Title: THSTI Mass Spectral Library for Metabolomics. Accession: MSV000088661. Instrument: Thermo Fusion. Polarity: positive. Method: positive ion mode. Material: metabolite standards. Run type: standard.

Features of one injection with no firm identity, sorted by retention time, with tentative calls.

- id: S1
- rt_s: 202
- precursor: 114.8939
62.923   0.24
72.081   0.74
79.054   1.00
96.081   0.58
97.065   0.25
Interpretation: Unknown.

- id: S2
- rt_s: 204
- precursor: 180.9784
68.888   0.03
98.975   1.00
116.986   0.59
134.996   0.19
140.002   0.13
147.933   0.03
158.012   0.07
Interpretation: Likely inorganic or metal-containing ion. Estimated probability 0.80.

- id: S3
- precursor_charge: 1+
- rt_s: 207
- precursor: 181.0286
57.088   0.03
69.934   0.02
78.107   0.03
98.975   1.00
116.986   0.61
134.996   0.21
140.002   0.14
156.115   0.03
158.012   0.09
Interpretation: Probably not a sample metabolite as such: calcium adduct ion, CaC6H9N2O2+. Estimated probability 0.89.

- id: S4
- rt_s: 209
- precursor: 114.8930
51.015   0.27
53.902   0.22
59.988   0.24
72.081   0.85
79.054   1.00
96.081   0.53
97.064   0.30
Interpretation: Unknown.

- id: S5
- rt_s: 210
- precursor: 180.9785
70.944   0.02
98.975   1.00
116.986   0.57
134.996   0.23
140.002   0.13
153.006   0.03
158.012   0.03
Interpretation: Likely inorganic or metal-containing ion. Estimated probability 0.80.

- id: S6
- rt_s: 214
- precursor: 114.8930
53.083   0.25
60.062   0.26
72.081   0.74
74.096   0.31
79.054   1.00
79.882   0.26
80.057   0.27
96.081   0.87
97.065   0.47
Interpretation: Not annotated.

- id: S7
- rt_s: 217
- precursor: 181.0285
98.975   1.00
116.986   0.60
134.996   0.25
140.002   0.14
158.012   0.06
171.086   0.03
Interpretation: Probably not a sample metabolite as such: calcium adduct ion, CaC6H9N2O2+. Estimated probability 0.89.

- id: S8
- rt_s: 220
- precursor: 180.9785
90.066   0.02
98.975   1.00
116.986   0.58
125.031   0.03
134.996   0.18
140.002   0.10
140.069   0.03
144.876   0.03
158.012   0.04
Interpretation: Likely inorganic or metal-containing ion. Estimated probability 0.80.

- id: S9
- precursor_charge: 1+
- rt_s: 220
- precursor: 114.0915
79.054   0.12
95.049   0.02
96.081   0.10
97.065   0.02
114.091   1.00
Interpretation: C6H12NO+; most likely C6H11NO as [M+H]+. No structure assigned. Estimated probability 0.88.
Chance of each structure for C6H11NO [M+H]+: 0.31 Caprolactam, OC1=NCCCCC1; 0.05 Cyclohexanone oxime, ON=C1CCCCC1; 0.04 4-iminocyclohexan-1-ol, N=C1CCC(O)CC1; 0.60 other
Peak formulas, by exact mass: 114.091 C6H12NO+ (precursor); 97.065 C6H9O+ (NH3 lost); 96.081 C6H10N+ (H2O lost); 79.054 C6H7+ (H2O + NH3 lost)

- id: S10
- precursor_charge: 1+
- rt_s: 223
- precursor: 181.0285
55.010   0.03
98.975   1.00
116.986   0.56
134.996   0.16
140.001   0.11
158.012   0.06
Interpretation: Probably not a sample metabolite as such: calcium adduct ion, CaC6H9N2O2+. Estimated probability 0.89.

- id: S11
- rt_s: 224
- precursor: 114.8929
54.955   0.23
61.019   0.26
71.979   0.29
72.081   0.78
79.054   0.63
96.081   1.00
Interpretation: No annotation.

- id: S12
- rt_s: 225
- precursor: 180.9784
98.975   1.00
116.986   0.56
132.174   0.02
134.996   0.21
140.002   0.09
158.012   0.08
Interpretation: Likely inorganic or metal-containing ion. Estimated probability 0.80.

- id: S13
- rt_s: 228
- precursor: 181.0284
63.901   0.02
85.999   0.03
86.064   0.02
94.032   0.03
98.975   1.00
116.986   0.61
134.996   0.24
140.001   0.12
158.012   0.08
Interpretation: Probably not a sample metabolite as such: calcium adduct ion, CaC6H9N2O2+. Estimated probability 0.89.

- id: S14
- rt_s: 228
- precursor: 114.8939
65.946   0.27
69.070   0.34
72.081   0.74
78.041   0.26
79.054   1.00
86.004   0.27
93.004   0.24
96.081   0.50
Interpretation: No confident match or formula.

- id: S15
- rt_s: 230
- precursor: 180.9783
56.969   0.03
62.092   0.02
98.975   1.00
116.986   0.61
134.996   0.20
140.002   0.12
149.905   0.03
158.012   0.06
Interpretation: Likely inorganic or metal-containing ion. Estimated probability 0.80.

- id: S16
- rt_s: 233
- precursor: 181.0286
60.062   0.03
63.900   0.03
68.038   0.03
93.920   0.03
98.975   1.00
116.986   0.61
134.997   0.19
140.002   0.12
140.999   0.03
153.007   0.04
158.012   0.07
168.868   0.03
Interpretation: Probably not a sample metabolite as such: calcium adduct ion, CaC6H9N2O2+. Estimated probability 0.89.
